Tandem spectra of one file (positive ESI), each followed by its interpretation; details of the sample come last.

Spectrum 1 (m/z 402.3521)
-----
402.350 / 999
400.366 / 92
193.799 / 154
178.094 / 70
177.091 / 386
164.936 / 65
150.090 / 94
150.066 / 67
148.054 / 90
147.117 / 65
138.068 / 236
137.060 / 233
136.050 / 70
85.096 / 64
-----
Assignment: Low-mass fragments fit 147.117 C11H15+. Formula: undetermined. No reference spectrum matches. Retention 548 s.

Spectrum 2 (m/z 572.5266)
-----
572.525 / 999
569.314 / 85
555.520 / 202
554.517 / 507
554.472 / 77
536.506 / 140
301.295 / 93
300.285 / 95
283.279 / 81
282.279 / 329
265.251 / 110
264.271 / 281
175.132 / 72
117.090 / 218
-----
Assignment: C34H70NO5+; most likely C34H69NO5 as [M+H]+. No structure assigned. Retention 549 s.
Fragment ions: 117.090 = C6H13O2+ | 175.132 = C9H19O3+ | 265.251 = C18H33O+ | 282.279 = C18H36NO+ | 536.506 = C34H66NO3+ loss of 2 H2O | 554.517 = C34H68NO4+ loss of H2O | 572.525 = precursor

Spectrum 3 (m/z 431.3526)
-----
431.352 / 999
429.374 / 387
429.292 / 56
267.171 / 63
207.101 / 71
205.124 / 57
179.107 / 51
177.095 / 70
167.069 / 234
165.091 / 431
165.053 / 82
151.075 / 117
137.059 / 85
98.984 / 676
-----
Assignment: Tentative composition C28H47O3+. A better scan would help confirm this. Retention 552 s.

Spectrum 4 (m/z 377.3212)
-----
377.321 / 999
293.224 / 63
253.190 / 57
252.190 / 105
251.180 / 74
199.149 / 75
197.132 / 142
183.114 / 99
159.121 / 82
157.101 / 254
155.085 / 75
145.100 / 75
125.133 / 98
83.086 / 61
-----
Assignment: Composition C28H41+; not identified further. A better scan would help confirm this. Retention 552 s.

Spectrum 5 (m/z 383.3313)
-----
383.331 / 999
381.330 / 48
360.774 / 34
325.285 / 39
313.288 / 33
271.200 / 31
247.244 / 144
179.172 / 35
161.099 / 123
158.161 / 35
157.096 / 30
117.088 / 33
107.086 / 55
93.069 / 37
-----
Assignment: Tentative composition C27H43O+. Retention 550 s.

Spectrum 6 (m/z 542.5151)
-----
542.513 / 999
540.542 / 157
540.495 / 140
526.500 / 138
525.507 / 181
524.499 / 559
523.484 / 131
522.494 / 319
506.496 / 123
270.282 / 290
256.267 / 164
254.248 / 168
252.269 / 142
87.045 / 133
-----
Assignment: Tentative composition C33H68NO4+. A better scan would help confirm this. Retention 545 s.

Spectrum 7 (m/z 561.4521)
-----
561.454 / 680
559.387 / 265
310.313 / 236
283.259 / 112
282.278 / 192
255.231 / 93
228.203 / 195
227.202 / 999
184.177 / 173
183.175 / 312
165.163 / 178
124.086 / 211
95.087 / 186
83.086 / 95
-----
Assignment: Low-mass fragments fit 165.163 C12H21+, 83.086 C6H11+. Formula: undetermined. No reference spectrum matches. Retention 555 s.

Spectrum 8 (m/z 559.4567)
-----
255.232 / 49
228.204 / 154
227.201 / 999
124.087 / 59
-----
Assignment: Composition C32H63O7+; not identified further. A better scan would help confirm this. Retention 553 s.
Fragment ions: 227.201 = C14H27O2+ | 255.232 = C16H31O2+

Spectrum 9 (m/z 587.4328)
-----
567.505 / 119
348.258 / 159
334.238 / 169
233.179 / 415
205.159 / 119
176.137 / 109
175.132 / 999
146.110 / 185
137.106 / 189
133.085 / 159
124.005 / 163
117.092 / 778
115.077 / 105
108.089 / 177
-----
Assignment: Tentative composition C36H59O6+. A better scan would help confirm this. Retention 555 s.
Fragment ions: 117.092 = C6H13O2+ | 175.132 = C9H19O3+ | 205.159 = C14H21O+

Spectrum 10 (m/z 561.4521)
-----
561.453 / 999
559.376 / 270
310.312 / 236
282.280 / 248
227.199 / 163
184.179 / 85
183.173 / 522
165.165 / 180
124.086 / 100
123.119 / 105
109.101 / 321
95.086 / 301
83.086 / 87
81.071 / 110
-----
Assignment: Low-mass fragments fit 165.165 C12H21+, 124.086 C6H10N3+, 109.101 C8H13+, 95.086 C7H11+, 83.086 C6H11+, 81.071 C6H9+. Formula: undetermined. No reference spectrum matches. Retention 557 s.

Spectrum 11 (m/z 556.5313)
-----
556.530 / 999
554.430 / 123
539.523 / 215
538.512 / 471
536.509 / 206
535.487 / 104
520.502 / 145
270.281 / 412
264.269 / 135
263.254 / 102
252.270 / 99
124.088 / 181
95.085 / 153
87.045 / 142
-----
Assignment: Composition C34H70NO4+; not identified further. A better scan would help confirm this. Retention 557 s.

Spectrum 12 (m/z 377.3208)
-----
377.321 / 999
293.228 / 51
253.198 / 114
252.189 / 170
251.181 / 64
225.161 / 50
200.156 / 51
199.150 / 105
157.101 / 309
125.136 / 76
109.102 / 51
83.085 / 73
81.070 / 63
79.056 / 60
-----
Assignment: Composition C28H41+; not identified further. A better scan would help confirm this. Retention 551 s.

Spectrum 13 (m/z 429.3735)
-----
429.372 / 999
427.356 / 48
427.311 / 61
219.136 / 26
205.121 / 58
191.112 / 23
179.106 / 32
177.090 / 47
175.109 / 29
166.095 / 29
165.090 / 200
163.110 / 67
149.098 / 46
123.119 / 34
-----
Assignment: Composition C29H49O2+; not identified further. Retention 544 s.

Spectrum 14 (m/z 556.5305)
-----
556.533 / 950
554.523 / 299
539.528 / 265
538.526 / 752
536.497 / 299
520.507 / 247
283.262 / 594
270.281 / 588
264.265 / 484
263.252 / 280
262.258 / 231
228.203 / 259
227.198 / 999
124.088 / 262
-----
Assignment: Tentative composition C34H70NO4+. Retention 555 s.

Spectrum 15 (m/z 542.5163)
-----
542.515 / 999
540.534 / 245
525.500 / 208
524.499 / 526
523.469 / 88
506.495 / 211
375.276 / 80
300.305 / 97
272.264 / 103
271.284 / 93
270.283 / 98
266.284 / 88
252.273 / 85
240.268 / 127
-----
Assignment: Tentative composition C33H68NO4+. Retention 547 s.

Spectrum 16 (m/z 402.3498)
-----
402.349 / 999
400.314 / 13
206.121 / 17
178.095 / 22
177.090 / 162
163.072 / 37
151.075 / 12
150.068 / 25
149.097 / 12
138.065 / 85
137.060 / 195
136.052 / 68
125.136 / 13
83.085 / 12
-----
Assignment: Low-mass fragments fit 137.060 C8H9O2+, 83.085 C6H11+. Formula: undetermined. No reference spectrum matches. Retention 549 s.

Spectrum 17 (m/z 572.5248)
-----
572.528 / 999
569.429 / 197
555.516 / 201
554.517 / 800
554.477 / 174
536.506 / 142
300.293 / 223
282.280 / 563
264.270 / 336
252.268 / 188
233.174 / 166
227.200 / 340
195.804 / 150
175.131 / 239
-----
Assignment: Tentatively the lipid Cer 34:0;O4 (C34H69NO5, [M+H]+). Retention 551 s.
Fragment ions: 227.200 = C14H27O2+ | 233.174 = C12H25O4+ | 252.268 = C17H34N+ | 264.270 = C18H34N+ | 282.280 = C18H36NO+ | 536.506 = C34H66NO3+ loss of 2 H2O | 554.517 = C34H68NO4+ loss of H2O | 572.528 = precursor

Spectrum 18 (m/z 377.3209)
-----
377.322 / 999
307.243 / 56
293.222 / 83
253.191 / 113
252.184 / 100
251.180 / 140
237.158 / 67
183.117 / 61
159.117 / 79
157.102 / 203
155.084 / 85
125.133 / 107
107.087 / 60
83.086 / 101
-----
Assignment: Tentative composition C28H41+. A better scan would help confirm this. Retention 552 s.

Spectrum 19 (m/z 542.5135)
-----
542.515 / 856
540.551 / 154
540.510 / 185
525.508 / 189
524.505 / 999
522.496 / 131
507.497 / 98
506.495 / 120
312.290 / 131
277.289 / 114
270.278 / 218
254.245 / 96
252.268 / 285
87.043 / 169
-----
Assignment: C33H68NO4+; most likely C33H67NO4 as [M+H]+. No structure assigned. Retention 545 s.
Fragment ions: 252.268 = C17H34N+ | 270.278 = C17H36NO+ | 277.289 = C20H37+ | 312.290 = C19H38NO2+ | 506.495 = C33H64NO2+ loss of 2 H2O | 524.505 = C33H66NO3+ loss of H2O | 542.515 = precursor

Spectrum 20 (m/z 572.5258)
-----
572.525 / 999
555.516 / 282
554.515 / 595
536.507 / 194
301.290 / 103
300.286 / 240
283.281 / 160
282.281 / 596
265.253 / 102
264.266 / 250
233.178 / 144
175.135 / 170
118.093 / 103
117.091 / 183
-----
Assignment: Composition C34H70NO5+; not identified further. A better scan would help confirm this. Retention 550 s.

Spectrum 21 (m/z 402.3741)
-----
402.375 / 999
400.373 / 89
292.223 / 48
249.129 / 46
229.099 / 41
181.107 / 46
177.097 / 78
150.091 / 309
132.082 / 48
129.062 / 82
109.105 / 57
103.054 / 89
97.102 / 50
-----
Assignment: Tentative composition C27H48NO+. A better scan would help confirm this. Retention 545 s.

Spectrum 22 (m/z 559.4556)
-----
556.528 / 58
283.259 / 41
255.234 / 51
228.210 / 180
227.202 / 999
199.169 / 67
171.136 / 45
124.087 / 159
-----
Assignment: Tentative composition C32H63O7+. A better scan would help confirm this. Retention 554 s.
Fragment ions: 199.169 = C12H23O2+ | 227.202 = C14H27O2+
Ranked candidates for C32H62O7 [M+H]+: 0.18 CCCCCCCCCCCC(=O)OCCOCCOCCOCCOC(=O)CCCCCCCCCCC | 0.82 something else

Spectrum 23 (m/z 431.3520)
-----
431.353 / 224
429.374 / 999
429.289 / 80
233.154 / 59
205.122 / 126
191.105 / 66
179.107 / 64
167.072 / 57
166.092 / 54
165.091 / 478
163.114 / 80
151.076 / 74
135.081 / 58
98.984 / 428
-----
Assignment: Tentative composition C28H47O3+. A better scan would help confirm this. Much of the strong signal is not assigned to this ion. Retention 550 s.

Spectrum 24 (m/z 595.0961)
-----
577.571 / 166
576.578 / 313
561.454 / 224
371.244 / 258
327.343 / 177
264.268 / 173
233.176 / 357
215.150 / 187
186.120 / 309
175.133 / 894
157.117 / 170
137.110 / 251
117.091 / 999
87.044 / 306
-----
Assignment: Low-mass fragments fit 87.044 C4H7O2+. Formula: undetermined. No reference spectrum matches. Retention 555 s.

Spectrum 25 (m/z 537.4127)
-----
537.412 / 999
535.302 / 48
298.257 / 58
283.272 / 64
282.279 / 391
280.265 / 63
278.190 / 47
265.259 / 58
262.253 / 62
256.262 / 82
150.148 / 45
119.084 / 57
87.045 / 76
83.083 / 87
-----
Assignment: Tentative composition C30H58NaO6+. Another ion of the same compound would help confirm this. Retention 556 s.

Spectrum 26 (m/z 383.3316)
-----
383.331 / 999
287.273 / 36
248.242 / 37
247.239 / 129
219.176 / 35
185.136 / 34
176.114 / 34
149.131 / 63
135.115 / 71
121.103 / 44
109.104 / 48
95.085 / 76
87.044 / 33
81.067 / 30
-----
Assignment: Tentative composition C27H43O+. Retention 551 s.

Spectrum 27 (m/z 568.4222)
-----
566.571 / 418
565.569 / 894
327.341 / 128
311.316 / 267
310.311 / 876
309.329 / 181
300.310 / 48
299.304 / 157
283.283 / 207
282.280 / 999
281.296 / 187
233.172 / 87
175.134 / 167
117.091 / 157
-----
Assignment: Tentative composition C32H58NO7+. A better scan would help confirm this. Retention 547 s.

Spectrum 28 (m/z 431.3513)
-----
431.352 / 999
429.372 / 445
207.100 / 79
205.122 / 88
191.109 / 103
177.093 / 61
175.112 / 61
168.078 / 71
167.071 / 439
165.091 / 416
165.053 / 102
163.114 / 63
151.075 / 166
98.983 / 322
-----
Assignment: Composition C28H47O3+; not identified further. A better scan would help confirm this. Retention 553 s.
Fragment ions: 151.075 = C9H11O2+ | 165.091 = C10H13O2+ | 167.071 = C9H11O3+ | 168.078 = C9H12O3+• | 175.112 = C12H15O+ | 205.122 = C13H17O2+ | 207.100 = C12H15O3+ | 431.352 = precursor

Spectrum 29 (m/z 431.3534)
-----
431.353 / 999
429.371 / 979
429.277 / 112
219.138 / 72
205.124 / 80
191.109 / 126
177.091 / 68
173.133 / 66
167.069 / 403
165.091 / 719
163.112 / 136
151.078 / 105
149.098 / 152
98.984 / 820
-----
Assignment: Tentative composition C28H47O3+. A better scan would help confirm this. Retention 554 s.

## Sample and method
Organism: Homo sapiens
Mass spectrometer: maXis
Study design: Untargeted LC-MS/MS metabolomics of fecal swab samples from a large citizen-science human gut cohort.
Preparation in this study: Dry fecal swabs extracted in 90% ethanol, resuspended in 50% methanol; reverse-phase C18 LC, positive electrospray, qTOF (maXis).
Material: feces
Clinical group: unhealthy (not otherwise specified)
Extract: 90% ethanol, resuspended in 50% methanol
Study: AmericanGut3K dataset
Repository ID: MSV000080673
